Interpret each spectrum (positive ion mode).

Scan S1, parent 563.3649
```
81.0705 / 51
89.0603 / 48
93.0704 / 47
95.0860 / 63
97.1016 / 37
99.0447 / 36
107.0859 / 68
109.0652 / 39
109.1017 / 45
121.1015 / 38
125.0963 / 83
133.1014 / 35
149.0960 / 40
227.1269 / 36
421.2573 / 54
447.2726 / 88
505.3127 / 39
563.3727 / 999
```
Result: Small ions: 149.0960 C10H13O+, 133.1014 C10H13+, 121.1015 C9H13+, 109.1017 C8H13+, 109.0652 C7H9O+, 107.0859 C8H11+, 99.0447 C5H7O2+, 97.1016 C7H13+, 95.0860 C7H11+, 93.0704 C7H9+, 89.0603 C4H9O2+, 81.0705 C6H9+. Commonly read as 89.0603 (polyethylene glycol unit), though other structures fit. Formula: undetermined. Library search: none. Observed at 304 s.

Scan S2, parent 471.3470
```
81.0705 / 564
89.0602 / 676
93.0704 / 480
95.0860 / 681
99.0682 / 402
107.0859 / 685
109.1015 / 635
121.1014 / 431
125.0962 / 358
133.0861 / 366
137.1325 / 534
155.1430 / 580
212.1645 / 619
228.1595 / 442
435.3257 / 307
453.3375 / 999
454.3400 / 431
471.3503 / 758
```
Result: Mass differences fit H2O to 453.3375, 2 H2O to 435.3257. Small ions: 155.1430 C10H19O+, 137.1325 C10H17+, 133.0861 C6H13O3+, 121.1014 C9H13+, 109.1015 C8H13+, 107.0859 C8H11+, 95.0860 C7H11+, 93.0704 C7H9+, 89.0602 C4H9O2+, 81.0705 C6H9+. Commonly read as 133.0861 (polyethylene glycol unit), 89.0602 (polyethylene glycol unit), though other structures fit. Formula: undetermined. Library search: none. Observed at 304 s.

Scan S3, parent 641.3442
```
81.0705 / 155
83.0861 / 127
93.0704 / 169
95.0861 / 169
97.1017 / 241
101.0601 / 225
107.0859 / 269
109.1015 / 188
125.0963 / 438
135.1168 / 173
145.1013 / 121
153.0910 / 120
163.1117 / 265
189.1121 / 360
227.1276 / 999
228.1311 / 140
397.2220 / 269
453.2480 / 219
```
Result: Small ions: 163.1117 C11H15O+, 145.1013 C11H13+, 135.1168 C10H15+, 109.1015 C8H13+, 107.0859 C8H11+, 101.0601 C5H9O2+, 97.1017 C7H13+, 95.0861 C7H11+, 93.0704 C7H9+, 83.0861 C6H11+, 81.0705 C6H9+. Formula candidates: C33H54O10P+ 0.31; C35H49N2O9+ 0.09. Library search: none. Observed at 304 s.

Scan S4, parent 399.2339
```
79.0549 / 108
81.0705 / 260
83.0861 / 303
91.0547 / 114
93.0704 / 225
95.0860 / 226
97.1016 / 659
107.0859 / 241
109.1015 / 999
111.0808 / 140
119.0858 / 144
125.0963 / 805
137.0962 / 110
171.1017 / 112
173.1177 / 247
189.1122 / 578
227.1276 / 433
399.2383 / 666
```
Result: Small ions: 173.1177 C9H17O3+, 171.1017 C9H15O3+, 137.0962 C9H13O+, 119.0858 C9H11+, 111.0808 C7H11O+, 109.1015 C8H13+, 107.0859 C8H11+, 97.1016 C7H13+, 95.0860 C7H11+, 93.0704 C7H9+, 91.0547 C7H7+, 83.0861 C6H11+, 81.0705 C6H9+, 79.0549 C6H7+. Formula candidates: C16H35N2O9+ 0.09. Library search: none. Observed at 305 s.

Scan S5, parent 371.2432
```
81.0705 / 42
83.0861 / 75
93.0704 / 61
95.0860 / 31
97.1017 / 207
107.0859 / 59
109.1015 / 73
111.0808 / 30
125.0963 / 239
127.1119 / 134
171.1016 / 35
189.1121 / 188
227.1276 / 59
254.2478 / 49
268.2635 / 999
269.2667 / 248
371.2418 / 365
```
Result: Likely formula C20H34O6 ([M+H]+, ion C20H35O6+). Much of the strong signal is not assigned to this ion. Observed at 305 s.

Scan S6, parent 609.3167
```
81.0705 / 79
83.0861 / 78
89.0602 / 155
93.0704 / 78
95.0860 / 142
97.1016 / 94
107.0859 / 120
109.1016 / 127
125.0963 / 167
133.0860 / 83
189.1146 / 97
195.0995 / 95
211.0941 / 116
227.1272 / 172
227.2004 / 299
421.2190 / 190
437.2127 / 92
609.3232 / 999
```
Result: Small ions: 133.0860 C6H13O3+, 109.1016 C8H13+, 107.0859 C8H11+, 97.1016 C7H13+, 95.0860 C7H11+, 93.0704 C7H9+, 89.0602 C4H9O2+, 83.0861 C6H11+, 81.0705 C6H9+. Commonly read as 133.0860 (polyethylene glycol unit), 89.0602 (polyethylene glycol unit), though other structures fit. Formula: undetermined. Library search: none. Observed at 306 s.

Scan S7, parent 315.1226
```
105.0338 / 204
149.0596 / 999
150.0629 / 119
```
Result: [M+H]+ of C18H18O5; probably Diethylene glycol dibenzoate, O=C(OCCOCCOC(=O)c1ccccc1)c1ccccc1 or a near isomer. Estimated probability 0.89. Observed at 309 s.
Peaks: m/z 149.0596 C9H9O2+ loss of C9H10O3; m/z 105.0338 C7H5O+
Candidates for C18H18O5 [M+H]+, with the chance of each: Diethylene glycol dibenzoate, O=C(OCCOCCOC(=O)c1ccccc1)c1ccccc1, p=0.42; not listed, p=0.58

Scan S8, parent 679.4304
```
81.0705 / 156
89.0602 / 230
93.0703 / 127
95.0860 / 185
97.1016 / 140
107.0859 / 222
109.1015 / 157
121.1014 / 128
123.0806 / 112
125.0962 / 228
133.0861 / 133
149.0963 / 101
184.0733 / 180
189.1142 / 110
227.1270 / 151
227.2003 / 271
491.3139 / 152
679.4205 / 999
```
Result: Small ions: 149.0963 C10H13O+, 133.0861 C6H13O3+, 121.1014 C9H13+, 109.1015 C8H13+, 107.0859 C8H11+, 97.1016 C7H13+, 95.0860 C7H11+, 93.0703 C7H9+, 89.0602 C4H9O2+, 81.0705 C6H9+. Commonly read as 133.0861 (polyethylene glycol unit), 89.0602 (polyethylene glycol unit), though other structures fit. Formula: undetermined. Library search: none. Observed at 309 s.

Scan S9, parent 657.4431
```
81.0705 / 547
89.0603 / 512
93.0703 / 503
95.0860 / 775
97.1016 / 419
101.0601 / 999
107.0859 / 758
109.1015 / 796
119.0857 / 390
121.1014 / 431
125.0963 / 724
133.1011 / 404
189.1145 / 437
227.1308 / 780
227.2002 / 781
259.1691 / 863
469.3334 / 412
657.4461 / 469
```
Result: Tentatively CCCCCCCCCC(=O)OCCOCCOCCOCCOCCOCCOCCOCCOCCOCCOCCO (C32H64O13, [M+H]+). A better scan would help confirm this. Estimated probability 0.62. Observed at 309 s.
Peaks: m/z 657.4461 C32H65O13+ (precursor); m/z 259.1691 C17H23O2+; m/z 227.2002 C14H27O2+; m/z 133.1011 C10H13+; m/z 121.1014 C9H13+; m/z 119.0857 C9H11+; m/z 109.1015 C8H13+; m/z 107.0859 C8H11+; m/z 101.0601 C5H9O2+; m/z 97.1016 C7H13+; m/z 95.0860 C7H11+; m/z 93.0703 C7H9+; m/z 89.0603 C4H9O2+; m/z 81.0705 C6H9+
Candidates for C32H64O13 [M+H]+, with the chance of each: CCCCCCCCCC(=O)OCCOCCOCCOCCOCCOCCOCCOCCOCCOCCOCCO, p=0.62; not listed, p=0.38

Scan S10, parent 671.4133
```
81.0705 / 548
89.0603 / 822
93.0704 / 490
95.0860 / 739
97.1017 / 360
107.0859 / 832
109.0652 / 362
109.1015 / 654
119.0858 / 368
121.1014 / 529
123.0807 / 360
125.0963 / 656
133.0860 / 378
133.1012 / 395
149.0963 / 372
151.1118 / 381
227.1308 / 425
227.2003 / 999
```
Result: Ion formula probably C35H55N6O7+. The call may need more than this one scan. Estimated probability 0.61. Observed at 310 s.
Peaks: m/z 227.2003 C14H27O2+; m/z 227.1308 C15H17NO+•; m/z 151.1118 C10H15O+; m/z 149.0963 C10H13O+; m/z 133.1012 C10H13+; m/z 121.1014 C9H13+; m/z 119.0858 C9H11+; m/z 109.1015 C8H13+; m/z 109.0652 C7H9O+; m/z 107.0859 C8H11+; m/z 97.1017 C7H13+; m/z 95.0860 C7H11+; m/z 93.0704 C7H9+; m/z 81.0705 C6H9+
Candidates for C35H54N6O7 [M+H]+, with the chance of each: CC(C)CC(NC(=O)C(Cc1ccccc1)NC(=O)C1CCCN1C(=O)C1CCCN1C(=O)C(NC(=O)C(N)C(C)C)C(C)C)C(=O)O, p=0.13; not listed, p=0.87

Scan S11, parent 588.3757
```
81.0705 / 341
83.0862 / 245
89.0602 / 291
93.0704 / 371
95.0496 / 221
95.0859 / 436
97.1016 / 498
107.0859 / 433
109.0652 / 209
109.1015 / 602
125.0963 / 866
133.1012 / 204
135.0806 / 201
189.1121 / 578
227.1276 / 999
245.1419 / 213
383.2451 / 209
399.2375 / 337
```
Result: Ion formula probably C30H54NO10+. Estimated probability 0.55. Observed at 311 s.
Peaks: m/z 399.2375 C21H35O7+ loss of C9H19NO3; m/z 245.1419 C15H19NO2+•; m/z 227.1276 C12H19O4+; m/z 189.1121 C9H17O4+; m/z 135.0806 C9H11O+; m/z 133.1012 C10H13+; m/z 109.1015 C8H13+; m/z 109.0652 C7H9O+; m/z 107.0859 C8H11+; m/z 97.1016 C7H13+; m/z 95.0859 C7H11+; m/z 95.0496 C6H7O+; m/z 93.0704 C7H9+; m/z 89.0602 C4H9O2+; m/z 83.0862 C6H11+; m/z 81.0705 C6H9+

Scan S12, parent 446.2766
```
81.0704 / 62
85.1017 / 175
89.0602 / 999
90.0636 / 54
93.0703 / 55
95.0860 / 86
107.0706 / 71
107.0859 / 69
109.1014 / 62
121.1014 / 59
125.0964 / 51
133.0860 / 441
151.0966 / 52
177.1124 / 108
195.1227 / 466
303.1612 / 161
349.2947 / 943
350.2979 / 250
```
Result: Ion formula probably C19H44NO8S+. A better scan would help confirm this. Estimated probability 0.67. Observed at 311 s.
Peaks: m/z 349.2947 C19H41O5+ loss of H3NO3S; m/z 195.1227 C8H19O5+; m/z 177.1124 C8H17O4+; m/z 151.0966 C6H15O4+; m/z 133.0860 C6H13O3+; m/z 121.1014 C9H13+; m/z 109.1014 C8H13+; m/z 107.0859 C8H11+; m/z 107.0706 C4H11O3+; m/z 95.0860 C7H11+; m/z 93.0703 C7H9+; m/z 89.0602 C4H9O2+; m/z 85.1017 C6H13+; m/z 81.0704 C6H9+
Candidates for C19H40O8S [M+NH4]+, with the chance of each: CCCCCCCCCCCOCCOCCOCCOCCOS(=O)(=O)O, p=0.37; not listed, p=0.63

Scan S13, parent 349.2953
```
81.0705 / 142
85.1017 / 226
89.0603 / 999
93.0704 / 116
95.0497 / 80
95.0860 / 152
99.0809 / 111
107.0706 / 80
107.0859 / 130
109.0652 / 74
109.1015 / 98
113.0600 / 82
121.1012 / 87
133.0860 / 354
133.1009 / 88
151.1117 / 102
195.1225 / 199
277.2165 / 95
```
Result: Tentatively 2-[2-[2-(2-undecoxyethoxy)ethoxy]ethoxy]ethanol, CCCCCCCCCCCOCCOCCOCCOCCO or a related isomer (C19H40O5, [M+H]+). Class: Organooxygen compounds. Estimated probability 0.51. Observed at 311 s.
Peaks: m/z 195.1225 C8H19O5+ loss of C11H22; m/z 151.1117 C10H15O+ loss of C9H26O4; m/z 133.1009 C10H13+; m/z 121.1012 C9H13+; m/z 113.0600 C6H9O2+; m/z 109.1015 C8H13+; m/z 109.0652 C7H9O+; m/z 107.0859 C8H11+; m/z 107.0706 C4H11O3+; m/z 99.0809 C6H11O+; m/z 95.0860 C7H11+; m/z 95.0497 C6H7O+; m/z 93.0704 C7H9+; m/z 85.1017 C6H13+; m/z 81.0705 C6H9+
Candidates for C19H40O5 [M+H]+, with the chance of each: 2-[2-[2-(2-undecoxyethoxy)ethoxy]ethoxy]ethanol, CCCCCCCCCCCOCCOCCOCCOCCO, p=0.51; 2-[2-[2-[2-(3-methyldecoxy)ethoxy]ethoxy]ethoxy]ethanol, CCCCCCCC(C)CCOCCOCCOCCOCCO, p=0.05; not listed, p=0.44

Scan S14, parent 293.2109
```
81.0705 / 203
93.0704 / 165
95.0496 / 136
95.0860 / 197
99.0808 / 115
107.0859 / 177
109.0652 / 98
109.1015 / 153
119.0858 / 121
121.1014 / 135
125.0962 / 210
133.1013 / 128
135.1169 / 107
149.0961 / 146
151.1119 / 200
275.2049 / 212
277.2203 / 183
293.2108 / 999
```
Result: Composition C18H29O3+; not identified further. Estimated probability 1.00. Observed at 311 s.
Peaks: m/z 293.2108 C18H29O3+ (precursor); m/z 151.1119 C10H15O+ loss of C8H14O2; m/z 149.0961 C10H13O+ loss of C8H16O2; m/z 135.1169 C10H15+ loss of C8H14O3; m/z 133.1013 C10H13+ loss of C8H16O3; m/z 121.1014 C9H13+ loss of C9H16O3; m/z 119.0858 C9H11+ loss of C9H18O3; m/z 109.1015 C8H13+ loss of C10H16O3; m/z 109.0652 C7H9O+ loss of C11H20O2; m/z 107.0859 C8H11+ loss of C10H18O3; m/z 99.0808 C6H11O+ loss of C12H18O2; m/z 95.0860 C7H11+ loss of C11H18O3; m/z 95.0496 C6H7O+ loss of C12H22O2; m/z 93.0704 C7H9+; m/z 81.0705 C6H9+

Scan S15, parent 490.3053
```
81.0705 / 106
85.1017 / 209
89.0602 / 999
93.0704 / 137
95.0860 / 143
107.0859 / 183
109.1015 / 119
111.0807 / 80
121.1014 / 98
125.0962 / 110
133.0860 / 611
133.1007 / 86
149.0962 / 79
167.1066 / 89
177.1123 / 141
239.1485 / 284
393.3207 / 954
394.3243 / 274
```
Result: Likely formula C21H44O9S ([M+NH4]+, ion C21H48NO9S+). A better scan would help confirm this. Estimated probability 0.85. Observed at 312 s.
Peaks: m/z 393.3207 C21H45O6+ loss of H3NO3S; m/z 239.1485 C10H23O6+; m/z 177.1123 C8H17O4+; m/z 167.1066 C10H15O2+; m/z 149.0962 C10H13O+; m/z 133.1007 C10H13+; m/z 133.0860 C6H13O3+; m/z 121.1014 C9H13+; m/z 111.0807 C7H11O+; m/z 109.1015 C8H13+; m/z 107.0859 C8H11+; m/z 95.0860 C7H11+; m/z 93.0704 C7H9+; m/z 89.0602 C4H9O2+; m/z 85.1017 C6H13+; m/z 81.0705 C6H9+
Candidates for C21H44O9S [M+NH4]+, with the chance of each: CCCCCCCCCCCOCCOCCOCCOCCOCCOS(=O)(=O)O (in silico), p=0.15; not listed, p=0.85

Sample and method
Listed for the study as a whole: Homo sapiens, environmental samples
Mass spectrometer: Orbitrap (Q-Exactive)
Study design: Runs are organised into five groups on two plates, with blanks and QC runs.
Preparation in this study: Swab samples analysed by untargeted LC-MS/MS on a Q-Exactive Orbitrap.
This injection: material: swab
